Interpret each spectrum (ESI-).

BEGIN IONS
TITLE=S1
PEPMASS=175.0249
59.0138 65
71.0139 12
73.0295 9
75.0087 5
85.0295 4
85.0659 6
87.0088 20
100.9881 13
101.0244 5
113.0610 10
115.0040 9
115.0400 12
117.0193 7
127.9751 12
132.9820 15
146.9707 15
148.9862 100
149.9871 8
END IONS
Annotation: Ion formula C6H7O6-; adduct and structure open. Collision energy 27.5.

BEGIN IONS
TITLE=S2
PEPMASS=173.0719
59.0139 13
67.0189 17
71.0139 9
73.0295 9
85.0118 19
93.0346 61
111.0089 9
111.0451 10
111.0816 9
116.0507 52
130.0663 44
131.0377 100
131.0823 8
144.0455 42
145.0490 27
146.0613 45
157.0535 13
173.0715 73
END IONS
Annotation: Likely formula C10H10N2O ([M-H]-, ion C10H9N2O-). Confidence 0.85. Collision energy 27.5.
Fragment ions: 67.0189 C4H3O-; 93.0346 C6H5O-; 116.0507 C8H6N-; 130.0663 C9H8N-; 131.0377 C8H5NO-•; 144.0455 C9H6NO-; 146.0613 C9H8NO-; 157.0535 C10H7NO-•; 173.0715 C10H9N2O- precursor

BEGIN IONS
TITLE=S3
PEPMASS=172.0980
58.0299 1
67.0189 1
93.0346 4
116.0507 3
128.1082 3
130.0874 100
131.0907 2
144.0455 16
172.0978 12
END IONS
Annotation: Tentatively N-acetyl-l-leucine, CC(=O)NC(CC(C)C)C(=O)O or a related isomer (C8H15NO3, [M-H]-). Confidence 0.51. Collision energy 27.5.
Fragment ions: 93.0346 C6H5O-; 130.0874 C6H12NO2-; 172.0978 C8H14NO3- precursor
Possible structures for C8H15NO3 [M-H]- (probability): N-acetyl-l-leucine, CC(=O)NC(CC(C)C)C(=O)O (0.51); N-Acetyl-allo-isoleucine, CCC(C)C(NC(C)=O)C(=O)O (0.19); other (0.30)

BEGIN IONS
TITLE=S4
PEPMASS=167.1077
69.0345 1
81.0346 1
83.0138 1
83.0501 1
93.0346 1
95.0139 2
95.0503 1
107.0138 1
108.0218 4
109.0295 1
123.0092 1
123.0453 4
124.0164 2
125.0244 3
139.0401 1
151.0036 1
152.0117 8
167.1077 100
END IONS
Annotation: Small ions: 123.0453 C7H7O2-, 109.0295 C6H5O2-, 95.0503 C6H7O-, 95.0139 C5H3O2-, 93.0346 C6H5O-, 83.0501 C5H7O-, 83.0138 C4H3O2-, 81.0346 C5H5O-, 69.0345 C4H5O-. Collision energy 27.5.

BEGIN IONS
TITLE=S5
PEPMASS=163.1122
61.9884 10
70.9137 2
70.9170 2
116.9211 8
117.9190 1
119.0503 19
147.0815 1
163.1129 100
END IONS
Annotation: Ion formula C11H15O-; adduct and structure open. Collision energy 27.5.

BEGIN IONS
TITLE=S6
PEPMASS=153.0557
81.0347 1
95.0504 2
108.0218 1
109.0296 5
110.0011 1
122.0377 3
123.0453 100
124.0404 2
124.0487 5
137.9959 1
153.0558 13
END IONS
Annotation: [M-H]- of C8H10O3; best candidate, uncertain: Hydroxytyrosol, OCCc1ccc(O)c(O)c1. Confidence 0.68. Collision energy 27.5.
Fragment ions: 109.0296 C6H5O2-; 123.0453 C7H7O2-; 153.0558 C8H9O3- precursor
Possible structures for C8H10O3 [M-H]- (probability): Hydroxytyrosol, OCCc1ccc(O)c(O)c1 (0.68); 5-hydroxy-2-oxabicyclo[3.3.1]non-7-en-6-one, O=C1C=CC2CC1(O)CCO2 (0.06); 4-hydroxy-4-(2-hydroxyethyl)cyclohexa-2,5-dien-1-one, O=C1C=CC(O)(CCO)C=C1 (0.04); other (0.22)

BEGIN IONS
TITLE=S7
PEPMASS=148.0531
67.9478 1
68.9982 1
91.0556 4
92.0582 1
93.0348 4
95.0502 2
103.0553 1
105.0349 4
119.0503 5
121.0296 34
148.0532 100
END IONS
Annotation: Small ions: 93.0348 C6H5O-, 91.0556 C7H7-. Collision energy 27.5.

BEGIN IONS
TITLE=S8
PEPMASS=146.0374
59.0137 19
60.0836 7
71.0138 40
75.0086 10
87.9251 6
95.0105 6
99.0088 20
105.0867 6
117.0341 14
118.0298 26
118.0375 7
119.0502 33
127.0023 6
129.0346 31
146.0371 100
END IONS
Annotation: Small ions: 129.0346 C9H5O-, 118.0298 C7H4NO-. Collision energy 27.5.

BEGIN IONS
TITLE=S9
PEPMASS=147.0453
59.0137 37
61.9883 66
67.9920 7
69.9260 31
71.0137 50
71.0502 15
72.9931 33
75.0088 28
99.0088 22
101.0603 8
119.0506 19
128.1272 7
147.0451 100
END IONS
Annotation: Best ion formula, uncertain: C9H7O2-. This spectrum alone may not be enough to confirm it. Collision energy 27.5.

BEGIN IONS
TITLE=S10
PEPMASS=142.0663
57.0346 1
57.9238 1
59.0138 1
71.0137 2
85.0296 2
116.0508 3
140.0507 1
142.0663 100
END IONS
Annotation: Likely formula C10H9N ([M-H]-, ion C10H8N-). Collision energy 27.5.

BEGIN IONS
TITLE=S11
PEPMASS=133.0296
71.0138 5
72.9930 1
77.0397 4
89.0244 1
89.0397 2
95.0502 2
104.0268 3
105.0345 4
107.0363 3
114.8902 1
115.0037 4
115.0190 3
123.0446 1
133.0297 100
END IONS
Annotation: Likely formula C8H6O2 ([M-H]-, ion C8H5O2-). Collision energy 27.5.

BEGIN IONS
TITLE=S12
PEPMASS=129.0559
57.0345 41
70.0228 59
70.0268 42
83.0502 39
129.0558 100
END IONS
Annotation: Ion formula C6H9O3-; adduct and structure open. Collision energy 27.5.

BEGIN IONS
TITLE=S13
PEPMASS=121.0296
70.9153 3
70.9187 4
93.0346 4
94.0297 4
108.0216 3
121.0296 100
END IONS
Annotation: Likely formula C7H6O2 ([M-H]-, ion C7H5O2-). Collision energy 27.5.

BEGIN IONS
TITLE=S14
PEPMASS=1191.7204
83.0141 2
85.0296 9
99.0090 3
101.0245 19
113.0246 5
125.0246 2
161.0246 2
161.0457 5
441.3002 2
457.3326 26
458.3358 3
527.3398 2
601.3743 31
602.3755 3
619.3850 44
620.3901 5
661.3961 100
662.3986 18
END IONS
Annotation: Small ions: 101.0245 C4H5O3-, 85.0296 C4H5O2-. Collision energy 27.5.

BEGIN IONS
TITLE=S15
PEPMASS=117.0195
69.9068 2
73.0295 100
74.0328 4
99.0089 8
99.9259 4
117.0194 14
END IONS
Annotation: Likely Succinic acid, O=C(O)CCC(=O)O (C4H6O4, [M-H]-). Confidence 0.73. Collision energy 27.5.
Fragment ions: 73.0295 C3H5O2-; 99.0089 C4H3O3-; 117.0194 C4H5O4- precursor
Possible structures for C4H6O4 [M-H]- (probability): Succinic acid, O=C(O)CCC(=O)O (0.73); other (0.27)

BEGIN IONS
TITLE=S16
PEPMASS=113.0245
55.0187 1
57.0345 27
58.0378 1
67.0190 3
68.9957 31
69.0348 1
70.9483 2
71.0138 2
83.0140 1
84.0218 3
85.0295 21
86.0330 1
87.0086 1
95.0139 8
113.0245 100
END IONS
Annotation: Ion formula C5H5O3-; adduct and structure open. Confidence 1.00. Collision energy 27.5.
Fragment ions: 55.0187 C3H3O-; 57.0345 C3H5O-; 67.0190 C4H3O-; 69.0348 C4H5O-; 71.0138 C3H3O2-; 83.0140 C4H3O2-; 85.0295 C4H5O2-; 95.0139 C5H3O2-; 113.0245 C5H5O3- precursor

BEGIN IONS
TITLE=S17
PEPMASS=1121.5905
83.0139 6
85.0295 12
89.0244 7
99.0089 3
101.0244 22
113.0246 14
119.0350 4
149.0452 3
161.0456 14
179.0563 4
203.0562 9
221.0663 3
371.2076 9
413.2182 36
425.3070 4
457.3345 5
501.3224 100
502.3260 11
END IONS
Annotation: Small ions: 113.0246 C5H5O3-, 101.0244 C4H5O3-, 89.0244 C3H5O3-, 85.0295 C4H5O2-, 83.0139 C4H3O2-. Collision energy 27.5.

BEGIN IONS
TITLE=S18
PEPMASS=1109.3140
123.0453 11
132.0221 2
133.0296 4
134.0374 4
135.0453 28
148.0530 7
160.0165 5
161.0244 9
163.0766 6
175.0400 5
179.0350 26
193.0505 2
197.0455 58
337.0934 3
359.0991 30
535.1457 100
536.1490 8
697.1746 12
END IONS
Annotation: Best ion formula, uncertain: C53H57O26-. Confidence 0.51. Collision energy 27.5.
Fragment ions: 123.0453 C7H7O2-; 133.0296 C8H5O2-; 135.0453 C8H7O2-; 161.0244 C9H5O3-; 163.0766 C10H11O2-; 175.0400 C10H7O3-; 179.0350 C9H7O4-; 197.0455 C9H9O5-; 359.0991 C15H19O10-
Possible structures for C53H58O26 [M-H]- (probability): COc1cc(C=CC(=O)OCC2OC(OC3=C(c4ccc(O)cc4)OC4C=C(O)C=C(OC5OC(CO)C(O)C(O)C5O)C4=C3)C(OC3OC(CO)C(O)C(O)C3OC(=O)C=Cc3ccc(O)c(OC)c3)C(O)C2O)ccc1O (0.11); other (0.89)

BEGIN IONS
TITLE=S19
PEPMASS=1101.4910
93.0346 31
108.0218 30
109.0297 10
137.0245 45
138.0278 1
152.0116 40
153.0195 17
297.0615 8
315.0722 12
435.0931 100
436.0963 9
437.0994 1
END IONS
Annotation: Small ions: 137.0245 C7H5O3-, 109.0297 C6H5O2-, 93.0346 C6H5O-. Commonly read as 137.0245 (hydroxybenzoate), 93.0346 (phenolate), though other structures fit. Collision energy 27.5.

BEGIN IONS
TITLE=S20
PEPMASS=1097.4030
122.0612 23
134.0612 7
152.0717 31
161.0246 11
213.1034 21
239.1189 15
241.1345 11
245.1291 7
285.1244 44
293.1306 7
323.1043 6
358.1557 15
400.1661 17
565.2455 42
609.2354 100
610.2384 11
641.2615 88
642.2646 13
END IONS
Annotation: Small ions: 152.0717 C8H10NO2-, 122.0612 C7H8NO-. Collision energy 27.5.

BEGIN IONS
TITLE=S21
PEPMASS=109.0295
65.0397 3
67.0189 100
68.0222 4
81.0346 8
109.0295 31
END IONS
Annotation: [M-H]- of C6H6O2; best candidate, uncertain: Resorcinol, Oc1cccc(O)c1. Confidence 0.68. Collision energy 27.5.
Fragment ions: 67.0189 C4H3O-; 81.0346 C5H5O-; 109.0295 C6H5O2- precursor
Possible structures for C6H6O2 [M-H]- (probability): Resorcinol, Oc1cccc(O)c1 (0.68); (5-methylidenefuran-2-ylidene)methanolate, C=c1ccc(=CO)o1 (0.09); 5-ethenylfuran-2-ol, C=Cc1ccc(O)o1 (0.04); 1-(furan-2-yl)ethenol, C=C(O)c1ccco1 (0.04); other (0.15)

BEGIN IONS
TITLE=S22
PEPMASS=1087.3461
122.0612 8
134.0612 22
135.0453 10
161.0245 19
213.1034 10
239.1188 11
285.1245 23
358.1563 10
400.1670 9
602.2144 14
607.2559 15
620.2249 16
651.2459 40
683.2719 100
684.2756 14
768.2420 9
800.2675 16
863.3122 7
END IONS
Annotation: Small ions: 122.0612 C7H8NO-. Collision energy 27.5.

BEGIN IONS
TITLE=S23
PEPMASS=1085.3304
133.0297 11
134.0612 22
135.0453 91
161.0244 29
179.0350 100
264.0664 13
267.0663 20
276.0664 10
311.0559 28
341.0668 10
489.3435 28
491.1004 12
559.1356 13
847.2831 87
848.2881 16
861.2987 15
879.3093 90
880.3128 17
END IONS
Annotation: Small ions: 134.0612 C8H8NO-. Collision energy 27.5.

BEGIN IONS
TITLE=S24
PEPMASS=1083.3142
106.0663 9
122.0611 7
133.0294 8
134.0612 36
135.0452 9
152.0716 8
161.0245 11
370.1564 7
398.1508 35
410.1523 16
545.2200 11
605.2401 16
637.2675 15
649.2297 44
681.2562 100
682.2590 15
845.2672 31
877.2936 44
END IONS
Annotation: Small ions: 152.0716 C8H10NO2-, 122.0611 C7H8NO-, 106.0663 C7H8N-. Collision energy 27.5.

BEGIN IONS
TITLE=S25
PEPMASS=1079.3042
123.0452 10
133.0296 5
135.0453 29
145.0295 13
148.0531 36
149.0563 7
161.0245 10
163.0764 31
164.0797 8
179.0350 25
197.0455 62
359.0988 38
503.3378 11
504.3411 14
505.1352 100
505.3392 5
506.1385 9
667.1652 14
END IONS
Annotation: Best ion formula, uncertain: C52H55O25-. Confidence 0.57. Collision energy 27.5.
Fragment ions: 123.0452 C7H7O2-; 133.0296 C8H5O2-; 135.0453 C8H7O2-; 145.0295 C9H5O2-; 148.0531 C9H8O2-•; 161.0245 C9H5O3-; 163.0764 C10H11O2-; 179.0350 C9H7O4-; 197.0455 C9H9O5-; 359.0988 C15H19O10-; 504.3411 C37H44O-•; 505.1352 C24H25O12-

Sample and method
Organism listed for the study: Perilla frutescens
Acquired on: Q Exactive
Data set: Reference metabolome of Perilla frutescens, several tissues, redundant spectra removed
